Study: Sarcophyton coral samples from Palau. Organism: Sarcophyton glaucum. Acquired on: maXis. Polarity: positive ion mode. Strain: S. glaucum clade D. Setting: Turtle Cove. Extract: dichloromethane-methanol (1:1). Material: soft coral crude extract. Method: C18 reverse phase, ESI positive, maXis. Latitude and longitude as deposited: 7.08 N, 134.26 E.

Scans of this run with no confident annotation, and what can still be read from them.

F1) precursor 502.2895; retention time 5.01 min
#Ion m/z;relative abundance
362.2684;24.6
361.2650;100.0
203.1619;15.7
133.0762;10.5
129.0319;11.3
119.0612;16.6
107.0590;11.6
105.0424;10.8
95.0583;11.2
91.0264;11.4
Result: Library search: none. No formula scored well.

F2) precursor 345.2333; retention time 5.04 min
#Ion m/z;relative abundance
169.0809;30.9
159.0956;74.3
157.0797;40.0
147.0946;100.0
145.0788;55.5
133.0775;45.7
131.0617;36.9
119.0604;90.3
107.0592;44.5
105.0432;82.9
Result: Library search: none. No formula scored well. Small ions: 119.0604 C7H7N2+.

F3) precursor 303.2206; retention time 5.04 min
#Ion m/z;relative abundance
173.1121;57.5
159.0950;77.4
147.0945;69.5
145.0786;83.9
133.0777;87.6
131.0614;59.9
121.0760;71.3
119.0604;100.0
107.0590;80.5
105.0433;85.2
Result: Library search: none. No formula scored well.

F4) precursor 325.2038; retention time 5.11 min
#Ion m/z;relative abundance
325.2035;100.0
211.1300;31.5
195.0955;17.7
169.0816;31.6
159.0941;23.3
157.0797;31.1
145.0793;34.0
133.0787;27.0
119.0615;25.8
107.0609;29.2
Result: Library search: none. No formula scored well. Small ions: 107.0609 C6H7N2+.

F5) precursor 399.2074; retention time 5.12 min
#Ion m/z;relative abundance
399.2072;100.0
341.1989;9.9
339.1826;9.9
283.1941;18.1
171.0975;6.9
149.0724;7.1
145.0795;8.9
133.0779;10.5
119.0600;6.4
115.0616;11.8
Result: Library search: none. No formula scored well. Small ions: 119.0600 C7H7N2+.

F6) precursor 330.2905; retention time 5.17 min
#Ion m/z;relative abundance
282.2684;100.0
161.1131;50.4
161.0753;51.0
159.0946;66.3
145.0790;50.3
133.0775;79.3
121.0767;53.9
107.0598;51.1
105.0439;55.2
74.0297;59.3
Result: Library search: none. No formula scored well. Small ions: 107.0598 C6H7N2+.

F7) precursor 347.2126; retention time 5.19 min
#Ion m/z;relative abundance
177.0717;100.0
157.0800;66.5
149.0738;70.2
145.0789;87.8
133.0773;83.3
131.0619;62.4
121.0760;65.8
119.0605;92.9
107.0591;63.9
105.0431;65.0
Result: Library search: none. No formula scored well. Small ions: 119.0605 C7H7N2+.

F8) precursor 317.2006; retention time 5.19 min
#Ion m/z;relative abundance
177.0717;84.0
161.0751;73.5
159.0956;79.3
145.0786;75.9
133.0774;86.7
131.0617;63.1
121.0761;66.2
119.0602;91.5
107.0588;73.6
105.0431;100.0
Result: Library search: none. No formula scored well. Small ions: 119.0602 C7H7N2+.

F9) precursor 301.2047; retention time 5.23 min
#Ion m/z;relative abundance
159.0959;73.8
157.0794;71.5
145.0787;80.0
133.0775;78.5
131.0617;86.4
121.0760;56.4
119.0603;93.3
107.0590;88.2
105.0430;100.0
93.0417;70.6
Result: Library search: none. No formula scored well.

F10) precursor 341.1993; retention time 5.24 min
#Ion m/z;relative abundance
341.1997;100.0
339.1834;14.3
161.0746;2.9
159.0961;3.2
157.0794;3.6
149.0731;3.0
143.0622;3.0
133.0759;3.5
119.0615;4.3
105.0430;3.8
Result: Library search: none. No formula scored well.

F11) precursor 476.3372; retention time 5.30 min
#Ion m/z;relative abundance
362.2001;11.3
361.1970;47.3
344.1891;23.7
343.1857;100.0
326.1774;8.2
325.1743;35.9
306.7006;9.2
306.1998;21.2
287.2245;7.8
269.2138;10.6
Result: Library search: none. No formula scored well.

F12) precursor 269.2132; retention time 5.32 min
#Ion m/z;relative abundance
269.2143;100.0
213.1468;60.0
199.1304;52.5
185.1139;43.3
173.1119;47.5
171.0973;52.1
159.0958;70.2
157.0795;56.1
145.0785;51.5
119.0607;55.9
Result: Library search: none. No formula scored well.

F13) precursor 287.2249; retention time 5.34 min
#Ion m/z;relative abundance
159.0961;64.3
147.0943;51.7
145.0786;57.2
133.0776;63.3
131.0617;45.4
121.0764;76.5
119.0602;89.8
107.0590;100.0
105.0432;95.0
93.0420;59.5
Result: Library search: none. No formula scored well.

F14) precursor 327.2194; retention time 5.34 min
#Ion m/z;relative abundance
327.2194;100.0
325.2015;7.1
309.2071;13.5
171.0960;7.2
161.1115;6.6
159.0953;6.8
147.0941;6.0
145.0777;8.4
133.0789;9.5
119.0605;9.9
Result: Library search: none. No formula scored well. Mass differences fit H2O to 309.2071. Small ions: 119.0605 C7H7N2+.

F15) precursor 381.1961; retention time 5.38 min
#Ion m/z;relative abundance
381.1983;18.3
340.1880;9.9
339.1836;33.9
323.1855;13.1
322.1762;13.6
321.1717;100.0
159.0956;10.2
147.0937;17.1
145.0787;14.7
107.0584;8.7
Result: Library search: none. No formula scored well.

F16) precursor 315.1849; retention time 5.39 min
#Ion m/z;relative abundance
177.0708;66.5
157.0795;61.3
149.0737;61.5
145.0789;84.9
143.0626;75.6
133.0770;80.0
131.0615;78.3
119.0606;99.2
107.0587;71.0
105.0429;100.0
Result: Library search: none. No formula scored well. Small ions: 119.0606 C7H7N2+.

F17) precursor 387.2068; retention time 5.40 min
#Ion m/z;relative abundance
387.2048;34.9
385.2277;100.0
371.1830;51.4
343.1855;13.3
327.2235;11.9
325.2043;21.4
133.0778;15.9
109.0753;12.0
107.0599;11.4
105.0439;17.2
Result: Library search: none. No formula scored well. Small ions: 107.0599 C6H7N2+.

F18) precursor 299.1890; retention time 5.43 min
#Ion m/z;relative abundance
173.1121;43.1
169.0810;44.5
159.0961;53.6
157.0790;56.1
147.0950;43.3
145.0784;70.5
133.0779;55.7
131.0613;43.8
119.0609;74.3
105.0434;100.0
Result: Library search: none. No formula scored well. Small ions: 119.0609 C7H7N2+.

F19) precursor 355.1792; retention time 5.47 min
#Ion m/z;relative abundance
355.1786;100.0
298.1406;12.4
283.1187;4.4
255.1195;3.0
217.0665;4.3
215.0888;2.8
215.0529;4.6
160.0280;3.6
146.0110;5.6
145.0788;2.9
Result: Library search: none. No formula scored well.

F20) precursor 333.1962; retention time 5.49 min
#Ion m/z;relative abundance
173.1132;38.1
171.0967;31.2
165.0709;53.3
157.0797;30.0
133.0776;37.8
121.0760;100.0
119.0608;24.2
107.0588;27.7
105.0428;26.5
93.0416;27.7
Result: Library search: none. No formula scored well. Small ions: 119.0608 C7H7N2+.

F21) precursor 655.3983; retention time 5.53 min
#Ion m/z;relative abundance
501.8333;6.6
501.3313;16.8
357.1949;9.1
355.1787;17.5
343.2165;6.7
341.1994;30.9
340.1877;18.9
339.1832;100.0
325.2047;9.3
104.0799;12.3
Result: Best ion formula, uncertain: C40H56NaO6+.

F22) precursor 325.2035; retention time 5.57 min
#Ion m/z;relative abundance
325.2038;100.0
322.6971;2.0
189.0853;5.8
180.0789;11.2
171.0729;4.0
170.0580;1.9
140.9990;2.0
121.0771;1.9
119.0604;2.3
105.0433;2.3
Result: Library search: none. No formula scored well. Small ions: 119.0604 C7H7N2+.

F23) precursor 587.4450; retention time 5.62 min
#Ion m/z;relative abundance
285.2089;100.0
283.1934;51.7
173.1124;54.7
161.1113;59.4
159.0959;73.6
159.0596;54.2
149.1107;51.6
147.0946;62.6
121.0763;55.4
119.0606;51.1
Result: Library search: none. No formula scored well. Small ions: 119.0606 C7H7N2+.

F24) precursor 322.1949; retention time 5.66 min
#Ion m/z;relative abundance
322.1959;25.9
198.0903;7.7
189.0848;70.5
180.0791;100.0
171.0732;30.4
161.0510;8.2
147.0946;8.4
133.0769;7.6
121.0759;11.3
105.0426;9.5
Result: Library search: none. No formula scored well.

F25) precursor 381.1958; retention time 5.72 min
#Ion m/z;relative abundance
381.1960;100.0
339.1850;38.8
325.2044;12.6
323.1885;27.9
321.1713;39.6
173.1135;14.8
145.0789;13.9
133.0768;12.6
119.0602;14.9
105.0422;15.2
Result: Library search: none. No formula scored well. Mass differences fit C2H2O to 339.1850. Small ions: 119.0602 C7H7N2+.

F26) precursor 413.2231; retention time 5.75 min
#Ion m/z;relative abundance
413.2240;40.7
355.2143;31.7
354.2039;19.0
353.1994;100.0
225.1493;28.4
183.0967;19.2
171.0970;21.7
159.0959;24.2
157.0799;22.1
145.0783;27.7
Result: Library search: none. No formula scored well.

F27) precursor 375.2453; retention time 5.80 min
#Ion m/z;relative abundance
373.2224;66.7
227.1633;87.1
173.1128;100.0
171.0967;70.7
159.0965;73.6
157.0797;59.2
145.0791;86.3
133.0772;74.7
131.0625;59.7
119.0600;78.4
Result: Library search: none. No formula scored well. Small ions: 119.0600 C7H7N2+.

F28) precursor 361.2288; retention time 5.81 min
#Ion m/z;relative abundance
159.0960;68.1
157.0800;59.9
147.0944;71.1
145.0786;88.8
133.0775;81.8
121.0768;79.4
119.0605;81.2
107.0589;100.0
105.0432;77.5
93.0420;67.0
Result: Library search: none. No formula scored well. Small ions: 119.0605 C7H7N2+.

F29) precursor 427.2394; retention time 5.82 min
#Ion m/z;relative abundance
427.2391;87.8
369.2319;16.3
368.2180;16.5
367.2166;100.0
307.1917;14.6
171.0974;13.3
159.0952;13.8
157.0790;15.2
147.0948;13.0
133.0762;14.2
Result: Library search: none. No formula scored well. Mass differences fit C2H4O2 to 367.2166.

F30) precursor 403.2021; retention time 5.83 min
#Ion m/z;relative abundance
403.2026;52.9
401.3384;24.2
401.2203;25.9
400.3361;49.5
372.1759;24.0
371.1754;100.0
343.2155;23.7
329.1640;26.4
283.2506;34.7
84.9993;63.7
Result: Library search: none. No formula scored well. Mass differences fit CH4O to 371.1754.
